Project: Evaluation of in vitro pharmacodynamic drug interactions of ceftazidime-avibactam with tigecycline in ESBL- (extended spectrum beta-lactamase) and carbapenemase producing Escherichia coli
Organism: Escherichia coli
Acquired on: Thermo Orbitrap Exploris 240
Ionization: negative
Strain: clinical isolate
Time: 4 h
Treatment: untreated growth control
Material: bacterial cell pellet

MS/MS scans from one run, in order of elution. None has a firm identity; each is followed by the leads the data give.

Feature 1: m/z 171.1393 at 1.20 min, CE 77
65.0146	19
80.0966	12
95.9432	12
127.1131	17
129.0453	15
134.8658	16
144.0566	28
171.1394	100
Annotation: Best ion formula, uncertain: C10H19O2-. The spectrum may be mixed.

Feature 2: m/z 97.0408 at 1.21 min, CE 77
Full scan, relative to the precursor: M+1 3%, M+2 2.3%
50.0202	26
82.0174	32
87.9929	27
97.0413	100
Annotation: Ion C4H5N2O-, likely [M-H]- of C4H6N2O; structure open.

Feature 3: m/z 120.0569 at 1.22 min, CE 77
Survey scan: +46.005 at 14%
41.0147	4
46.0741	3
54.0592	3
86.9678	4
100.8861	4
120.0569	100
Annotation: Best ion formula, uncertain: C6H6N3-.

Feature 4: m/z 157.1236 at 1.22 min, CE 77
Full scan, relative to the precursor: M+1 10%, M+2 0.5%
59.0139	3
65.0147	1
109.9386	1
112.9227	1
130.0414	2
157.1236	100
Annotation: Ion C9H17O2-, likely [M-H]- of C9H18O2; structure open.

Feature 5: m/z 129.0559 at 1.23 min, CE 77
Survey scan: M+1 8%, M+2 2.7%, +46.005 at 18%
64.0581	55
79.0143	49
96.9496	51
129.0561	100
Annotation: Best ion formula, uncertain: C6H9O3-.

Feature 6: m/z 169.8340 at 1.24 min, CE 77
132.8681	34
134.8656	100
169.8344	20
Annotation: Likely inorganic or metal-containing ion. Estimated probability 0.65.

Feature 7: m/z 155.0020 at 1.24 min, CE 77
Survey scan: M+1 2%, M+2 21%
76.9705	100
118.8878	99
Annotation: Best ion formula, uncertain: C3H7O5S-. Estimated probability 0.65.
Fragment ions: 76.9705 CHO2S-

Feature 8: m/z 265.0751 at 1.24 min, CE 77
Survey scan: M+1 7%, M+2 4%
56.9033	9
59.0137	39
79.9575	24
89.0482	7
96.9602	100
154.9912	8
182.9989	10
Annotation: Best ion formula, uncertain: C10H17O6S-. Estimated probability 0.72.
Fragment ions: 96.9602 HO4S- | 59.0137 C2H3O2-

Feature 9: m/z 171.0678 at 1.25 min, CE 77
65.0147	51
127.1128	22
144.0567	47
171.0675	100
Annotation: Ion C9H7N4-, likely [M-H]- of C9H8N4; structure open. Estimated probability 0.82. The spectrum may be mixed.
Fragment ions: 171.0675 C9H7N4- precursor | 144.0567 C8H6N3- | 65.0147 C3HN2-

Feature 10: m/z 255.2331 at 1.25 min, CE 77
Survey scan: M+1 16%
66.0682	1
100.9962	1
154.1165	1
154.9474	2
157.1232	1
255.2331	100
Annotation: Best ion formula, uncertain: C16H31O2-. Possibly formed in the source.

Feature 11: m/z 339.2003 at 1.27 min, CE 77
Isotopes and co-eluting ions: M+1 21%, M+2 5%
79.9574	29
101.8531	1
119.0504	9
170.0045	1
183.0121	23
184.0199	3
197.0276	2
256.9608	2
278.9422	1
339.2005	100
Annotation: Reads as calcium adduct ion (CaC13H35N2O3S-). Estimated probability 0.50.

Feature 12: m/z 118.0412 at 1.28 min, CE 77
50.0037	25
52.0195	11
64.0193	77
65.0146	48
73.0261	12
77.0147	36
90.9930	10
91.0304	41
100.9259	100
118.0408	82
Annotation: Ion C6H4N3-, likely [M-H]- of C6H5N3; structure open. Estimated probability 0.98. The spectrum may be mixed.
Ranked candidates for C6H5N3 [M-H]-: 5H-pyrrolo[2,3-b]pyrazine, c1cnc2[nH]ccc2n1 (0.07) | propane-1,1,3-tricarbonitrile, N#CCCC(C#N)C#N (0.05) | Pyrazolopyrimidine, c1cnc2ccnn2c1 (0.03) | something else (0.85)
Fragment ions: 118.0408 C6H4N3- precursor | 91.0304 C5H3N2- | 77.0147 C4HN2- | 65.0146 C3HN2- | 64.0193 C4H2N- | 52.0195 C3H2N- | 50.0037 C3N-

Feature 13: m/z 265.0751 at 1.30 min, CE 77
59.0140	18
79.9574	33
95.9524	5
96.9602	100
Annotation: Best ion formula, uncertain: C10H17O6S-. Estimated probability 0.72. The spectrum may be mixed.
Fragment ions: 96.9602 HO4S- | 59.0140 C2H3O2-

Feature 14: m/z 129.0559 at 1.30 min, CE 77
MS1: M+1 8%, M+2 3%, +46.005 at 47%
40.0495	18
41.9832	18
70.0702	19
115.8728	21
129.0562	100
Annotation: The ion is C6H9O3-.

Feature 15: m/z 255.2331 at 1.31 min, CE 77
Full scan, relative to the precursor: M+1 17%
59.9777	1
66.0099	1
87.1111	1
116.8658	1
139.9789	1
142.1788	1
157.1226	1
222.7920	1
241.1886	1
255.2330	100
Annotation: Best ion formula, uncertain: C16H31O2-. Possibly formed in the source.
